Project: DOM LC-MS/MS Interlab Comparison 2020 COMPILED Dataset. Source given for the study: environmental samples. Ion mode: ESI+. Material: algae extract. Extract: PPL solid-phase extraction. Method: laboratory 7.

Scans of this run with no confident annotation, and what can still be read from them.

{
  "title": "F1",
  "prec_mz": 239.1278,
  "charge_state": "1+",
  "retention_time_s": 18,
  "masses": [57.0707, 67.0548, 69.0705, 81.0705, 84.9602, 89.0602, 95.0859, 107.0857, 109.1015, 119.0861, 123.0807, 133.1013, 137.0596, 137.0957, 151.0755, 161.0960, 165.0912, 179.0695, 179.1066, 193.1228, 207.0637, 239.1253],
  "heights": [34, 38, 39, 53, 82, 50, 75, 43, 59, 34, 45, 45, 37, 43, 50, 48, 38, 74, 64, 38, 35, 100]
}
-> Neutral losses: CH2O2 to 193.1228, C2H4O2 to 179.1066, C5H8O4 to 107.0857. Low-mass fragments fit 161.0960 C11H13O+, 133.1013 C10H13+, 123.0807 C8H11O+, 119.0861 C9H11+, 109.1015 C8H13+, 107.0857 C8H11+, 95.0859 C7H11+, 89.0602 C4H9O2+, 81.0705 C6H9+, 69.0705 C5H9+, 67.0548 C5H7+. Formula: undetermined. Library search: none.

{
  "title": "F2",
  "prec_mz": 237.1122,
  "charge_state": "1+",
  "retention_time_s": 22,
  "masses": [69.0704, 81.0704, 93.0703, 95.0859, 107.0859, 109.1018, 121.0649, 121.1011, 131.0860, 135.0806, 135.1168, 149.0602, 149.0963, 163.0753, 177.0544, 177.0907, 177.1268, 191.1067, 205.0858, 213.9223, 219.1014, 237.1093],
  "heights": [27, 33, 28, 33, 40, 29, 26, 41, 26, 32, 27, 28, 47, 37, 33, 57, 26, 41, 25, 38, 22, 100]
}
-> Neutral losses: H2O to 219.1014, CH4O to 205.0858, CH2O2 to 191.1067, C2H4O2 to 177.0907. Low-mass fragments fit 149.0963 C10H13O+, 135.1168 C10H15+, 135.0806 C9H11O+, 131.0860 C10H11+, 121.1011 C9H13+, 121.0649 C8H9O+, 109.1018 C8H13+, 107.0859 C8H11+, 95.0859 C7H11+, 93.0703 C7H9+, 81.0704 C6H9+, 69.0704 C5H9+. Formula: undetermined. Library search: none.

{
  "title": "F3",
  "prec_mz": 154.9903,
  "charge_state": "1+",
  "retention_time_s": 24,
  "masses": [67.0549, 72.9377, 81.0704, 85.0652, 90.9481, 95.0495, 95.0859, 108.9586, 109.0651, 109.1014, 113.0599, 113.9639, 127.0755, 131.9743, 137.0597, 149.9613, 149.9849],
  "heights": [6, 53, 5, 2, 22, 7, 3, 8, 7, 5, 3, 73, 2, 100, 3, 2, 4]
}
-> Likely inorganic or metal-containing ion.

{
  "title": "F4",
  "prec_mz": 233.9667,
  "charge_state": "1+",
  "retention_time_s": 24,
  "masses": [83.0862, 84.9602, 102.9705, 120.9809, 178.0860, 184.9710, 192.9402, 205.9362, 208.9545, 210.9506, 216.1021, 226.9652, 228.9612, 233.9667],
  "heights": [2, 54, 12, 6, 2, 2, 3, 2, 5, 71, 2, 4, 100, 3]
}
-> Likely inorganic or metal-containing ion.

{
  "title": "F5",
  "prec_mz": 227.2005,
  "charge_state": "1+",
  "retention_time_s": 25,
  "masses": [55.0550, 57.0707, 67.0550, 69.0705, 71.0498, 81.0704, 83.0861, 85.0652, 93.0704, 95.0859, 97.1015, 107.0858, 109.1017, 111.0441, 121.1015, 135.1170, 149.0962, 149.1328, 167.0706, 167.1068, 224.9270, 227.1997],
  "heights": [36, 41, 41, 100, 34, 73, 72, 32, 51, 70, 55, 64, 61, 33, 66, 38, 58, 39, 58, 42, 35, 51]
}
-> Ranked ion formulas (unconfirmed): C14H27O2+ 0.92. Assuming C14H27O2+: peaks explained: 149.1328 C11H17+, 121.1015 C9H13+, 109.1017 C8H13+, 107.0858 C8H11+, 97.1015 C7H13+, 95.0859 C7H11+, 93.0704 C7H9+, 85.0652 C5H9O+, 83.0861 C6H11+, 81.0704 C6H9+, 71.0498 C4H7O+, 69.0705 C5H9+, 67.0550 C5H7+, 57.0707 C4H9+, 55.0550 C4H7+. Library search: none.

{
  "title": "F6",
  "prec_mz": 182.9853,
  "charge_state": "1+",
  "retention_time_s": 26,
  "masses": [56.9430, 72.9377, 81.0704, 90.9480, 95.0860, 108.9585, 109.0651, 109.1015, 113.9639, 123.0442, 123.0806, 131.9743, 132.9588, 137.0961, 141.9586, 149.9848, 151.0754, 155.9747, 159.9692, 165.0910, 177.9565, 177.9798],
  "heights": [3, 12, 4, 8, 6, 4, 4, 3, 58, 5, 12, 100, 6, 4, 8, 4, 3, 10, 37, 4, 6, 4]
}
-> Reads as iron adduct ion (FeC5H7N2O2+). This scan alone may not settle the call.

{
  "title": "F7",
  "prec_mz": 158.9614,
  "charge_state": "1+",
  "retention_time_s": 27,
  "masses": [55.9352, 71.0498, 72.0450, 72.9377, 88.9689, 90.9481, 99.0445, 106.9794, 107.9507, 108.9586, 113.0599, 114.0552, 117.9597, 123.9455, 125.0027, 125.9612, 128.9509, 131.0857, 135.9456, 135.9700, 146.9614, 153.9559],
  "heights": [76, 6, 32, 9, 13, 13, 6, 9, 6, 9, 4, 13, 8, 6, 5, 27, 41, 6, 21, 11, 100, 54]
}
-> Reads as iron adduct ion (FeC3H5NO3+).

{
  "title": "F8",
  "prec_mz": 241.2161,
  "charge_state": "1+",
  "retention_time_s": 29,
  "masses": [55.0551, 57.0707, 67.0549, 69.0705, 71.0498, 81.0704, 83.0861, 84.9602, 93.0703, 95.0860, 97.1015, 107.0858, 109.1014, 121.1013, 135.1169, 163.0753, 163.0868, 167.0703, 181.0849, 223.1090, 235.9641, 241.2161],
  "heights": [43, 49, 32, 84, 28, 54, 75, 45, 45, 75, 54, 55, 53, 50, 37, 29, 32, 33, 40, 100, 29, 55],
  "ion": ["C4H7+", "C4H9+", "C5H7+", "C5H9+", "C4H7O+", "C6H9+", "C6H11+", "", "C7H9+", "C7H11+", "C7H13+", "C8H11+", "C8H13+", "C9H13+", "", "", "", "", "", "", "", "precursor"]
}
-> Likely formula C15H28O2 ([M+H]+, ion C15H29O2+).

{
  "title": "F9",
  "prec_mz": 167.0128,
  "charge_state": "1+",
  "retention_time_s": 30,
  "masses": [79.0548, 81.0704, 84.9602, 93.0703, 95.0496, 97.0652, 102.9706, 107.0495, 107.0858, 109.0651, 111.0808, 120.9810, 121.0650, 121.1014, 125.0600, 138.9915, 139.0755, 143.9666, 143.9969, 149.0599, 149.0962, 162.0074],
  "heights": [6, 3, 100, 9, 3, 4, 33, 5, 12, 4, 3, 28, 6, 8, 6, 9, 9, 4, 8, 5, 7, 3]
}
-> Reads as calcium adduct ion (CaC5H7N2O2+).

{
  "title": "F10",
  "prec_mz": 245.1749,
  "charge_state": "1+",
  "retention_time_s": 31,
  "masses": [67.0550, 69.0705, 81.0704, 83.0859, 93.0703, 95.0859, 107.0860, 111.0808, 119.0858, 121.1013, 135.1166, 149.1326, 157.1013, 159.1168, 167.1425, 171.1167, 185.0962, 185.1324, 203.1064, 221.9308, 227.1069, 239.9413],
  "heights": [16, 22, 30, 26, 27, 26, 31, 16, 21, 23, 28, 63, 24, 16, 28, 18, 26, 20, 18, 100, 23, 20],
  "ion": ["C5H7+", "C5H9+", "C6H9+", "C6H11+", "C7H9+", "C7H11+", "C8H11+", "C7H11O+", "C9H11+", "C9H13+", "C10H15+", "C11H17+", "C12H13+", "C12H15+", "", "", "", "", "", "", "", ""]
}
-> Likely formula C13H24O4 ([M+H]+, ion C13H25O4+).
Candidates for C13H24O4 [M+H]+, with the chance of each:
12-methoxy-12-oxododecanoic acid, COC(=O)CCCCCCCCCCC(=O)O: 0.12
Brassylic acid, O=C(O)CCCCCCCCCCCC(=O)O: 0.10
none of these: 0.78

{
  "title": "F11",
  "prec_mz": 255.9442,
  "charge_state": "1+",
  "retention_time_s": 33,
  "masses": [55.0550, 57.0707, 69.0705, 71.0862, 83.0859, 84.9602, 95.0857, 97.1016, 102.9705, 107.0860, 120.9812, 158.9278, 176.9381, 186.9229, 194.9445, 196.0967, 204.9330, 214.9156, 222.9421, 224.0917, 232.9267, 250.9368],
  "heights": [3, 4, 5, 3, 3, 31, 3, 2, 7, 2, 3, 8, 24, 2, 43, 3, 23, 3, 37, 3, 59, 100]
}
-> Likely inorganic or metal-containing ion.

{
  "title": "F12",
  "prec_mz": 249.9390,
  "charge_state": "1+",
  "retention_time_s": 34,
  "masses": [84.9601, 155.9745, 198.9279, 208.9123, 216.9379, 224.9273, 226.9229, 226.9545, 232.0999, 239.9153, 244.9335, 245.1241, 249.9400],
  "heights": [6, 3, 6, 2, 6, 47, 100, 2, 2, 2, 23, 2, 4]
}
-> Likely inorganic or metal-containing ion.

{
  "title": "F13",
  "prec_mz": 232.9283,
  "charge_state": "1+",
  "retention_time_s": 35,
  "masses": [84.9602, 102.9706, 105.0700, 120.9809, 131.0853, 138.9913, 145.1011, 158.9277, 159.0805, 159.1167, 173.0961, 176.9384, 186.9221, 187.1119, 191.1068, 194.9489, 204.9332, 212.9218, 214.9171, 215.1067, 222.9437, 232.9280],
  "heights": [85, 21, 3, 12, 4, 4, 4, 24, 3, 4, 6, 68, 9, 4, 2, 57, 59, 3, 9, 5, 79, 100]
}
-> Likely inorganic or metal-containing ion.

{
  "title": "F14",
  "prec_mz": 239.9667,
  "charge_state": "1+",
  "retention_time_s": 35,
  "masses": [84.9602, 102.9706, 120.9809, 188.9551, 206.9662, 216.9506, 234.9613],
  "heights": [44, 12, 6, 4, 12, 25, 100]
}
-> Likely inorganic or metal-containing ion.

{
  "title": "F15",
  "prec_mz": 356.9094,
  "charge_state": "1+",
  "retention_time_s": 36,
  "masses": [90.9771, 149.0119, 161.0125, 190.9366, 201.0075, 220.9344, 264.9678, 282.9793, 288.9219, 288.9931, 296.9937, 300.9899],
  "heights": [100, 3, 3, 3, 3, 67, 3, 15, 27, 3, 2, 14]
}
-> Likely inorganic or metal-containing ion. This scan alone may not settle the call.

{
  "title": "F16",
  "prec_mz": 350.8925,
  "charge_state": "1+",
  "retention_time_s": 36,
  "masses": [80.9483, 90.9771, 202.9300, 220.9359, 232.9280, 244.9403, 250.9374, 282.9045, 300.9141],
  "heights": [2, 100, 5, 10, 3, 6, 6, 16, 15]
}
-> Likely inorganic or metal-containing ion.

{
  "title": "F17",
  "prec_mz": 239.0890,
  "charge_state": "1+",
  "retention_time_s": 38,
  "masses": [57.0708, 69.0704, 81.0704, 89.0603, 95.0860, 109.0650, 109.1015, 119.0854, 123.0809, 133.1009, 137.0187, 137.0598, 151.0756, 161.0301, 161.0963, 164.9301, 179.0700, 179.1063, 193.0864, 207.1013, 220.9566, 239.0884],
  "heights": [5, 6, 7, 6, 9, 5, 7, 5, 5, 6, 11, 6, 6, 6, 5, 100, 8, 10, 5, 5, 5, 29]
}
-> Composition C10H16NaO5+; not identified further. This ion alone may not settle the call. Much of the strong signal is not assigned to this ion.

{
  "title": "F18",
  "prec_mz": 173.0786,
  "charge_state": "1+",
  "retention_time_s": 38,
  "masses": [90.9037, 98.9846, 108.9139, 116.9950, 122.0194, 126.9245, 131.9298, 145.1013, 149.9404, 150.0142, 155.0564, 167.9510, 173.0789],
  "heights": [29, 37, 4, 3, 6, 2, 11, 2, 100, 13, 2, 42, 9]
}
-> Tentative composition C6H14NaO4+. Much of the strong signal is not assigned to this ion.

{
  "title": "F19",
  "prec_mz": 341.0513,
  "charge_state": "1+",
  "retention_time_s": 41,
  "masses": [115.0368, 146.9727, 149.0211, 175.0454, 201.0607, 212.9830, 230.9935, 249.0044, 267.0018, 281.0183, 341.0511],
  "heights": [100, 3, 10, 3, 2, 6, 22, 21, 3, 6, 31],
  "ion": ["C3H8NaO3+", "", "", "", "", "", "", "C6H10NaO7S+", "", "", "precursor"]
}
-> Tentatively O=S(=O)(O)CC1OC(OCC(O)CO)C(O)C(O)C1O or a related isomer (C9H18O10S, [M+Na]+). Likely class: Glycerolipids.
Candidates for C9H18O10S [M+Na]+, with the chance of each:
O=S(=O)(O)CC1OC(OCC(O)CO)C(O)C(O)C1O: 0.62
O=S(=O)(O)CC1OC(OC(CO)CO)C(O)C(O)C1O: 0.13
none of these: 0.25

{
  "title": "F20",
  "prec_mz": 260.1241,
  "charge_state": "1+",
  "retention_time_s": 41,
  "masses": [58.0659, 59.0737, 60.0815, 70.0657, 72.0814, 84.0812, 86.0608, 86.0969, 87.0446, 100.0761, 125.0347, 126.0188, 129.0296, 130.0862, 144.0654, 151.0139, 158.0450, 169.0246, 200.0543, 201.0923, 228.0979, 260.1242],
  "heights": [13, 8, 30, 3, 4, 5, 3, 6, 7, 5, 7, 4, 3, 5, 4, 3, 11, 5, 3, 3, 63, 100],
  "ion": ["C3H8N+", "", "C3H10N+", "C4H8N+", "C4H10N+", "C5H10N+", "C4H8NO+", "C5H12N+", "C4H7O2+", "C5H10NO+", "C5H5N2O2+", "C5H4NO3+", "C4H5N2O3+", "C6H12NO2+", "C6H10NO3+", "", "C6H8NO4+", "", "", "", "C9H14N3O4+", "precursor"]
}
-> Tentative composition C10H18N3O5+. The call may need more than this one scan.

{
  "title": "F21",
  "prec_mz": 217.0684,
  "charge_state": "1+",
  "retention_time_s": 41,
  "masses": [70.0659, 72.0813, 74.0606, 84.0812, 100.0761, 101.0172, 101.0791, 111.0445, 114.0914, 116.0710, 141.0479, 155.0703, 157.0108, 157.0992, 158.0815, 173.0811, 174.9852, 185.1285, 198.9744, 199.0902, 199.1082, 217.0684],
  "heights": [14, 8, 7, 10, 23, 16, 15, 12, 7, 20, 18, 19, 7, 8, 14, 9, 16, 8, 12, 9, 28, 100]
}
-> Low-mass fragments fit 74.0606 C3H8NO+, 70.0659 C4H8N+. Formula: undetermined. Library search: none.

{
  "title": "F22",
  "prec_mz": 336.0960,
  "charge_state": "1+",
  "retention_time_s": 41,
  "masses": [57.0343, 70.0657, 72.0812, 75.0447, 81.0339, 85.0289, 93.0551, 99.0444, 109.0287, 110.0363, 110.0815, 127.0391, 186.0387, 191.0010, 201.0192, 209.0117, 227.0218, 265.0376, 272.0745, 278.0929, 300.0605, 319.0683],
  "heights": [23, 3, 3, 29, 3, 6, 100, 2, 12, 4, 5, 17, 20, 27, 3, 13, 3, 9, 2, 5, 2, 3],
  "ion": ["C3H5O+", "", "", "C3H7O2+", "", "C4H5O2+", "C3H9O3+", "", "C6H5O2+", "", "", "C6H7O3+", "", "C6H7O5S+", "", "C6H9O6S+", "", "C9H13O7S+", "", "", "", ""]
}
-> Tentatively O=S(=O)(O)CC1OC(OCC(O)CO)C(O)C(O)C1O or a related isomer (C9H18O10S, [M+NH4]+).
Candidates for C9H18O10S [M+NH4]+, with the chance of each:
O=S(=O)(O)CC1OC(OCC(O)CO)C(O)C(O)C1O: 0.52
O=S(=O)(O)CC1OC(OC(CO)CO)C(O)C(O)C1O: 0.09
none of these: 0.39
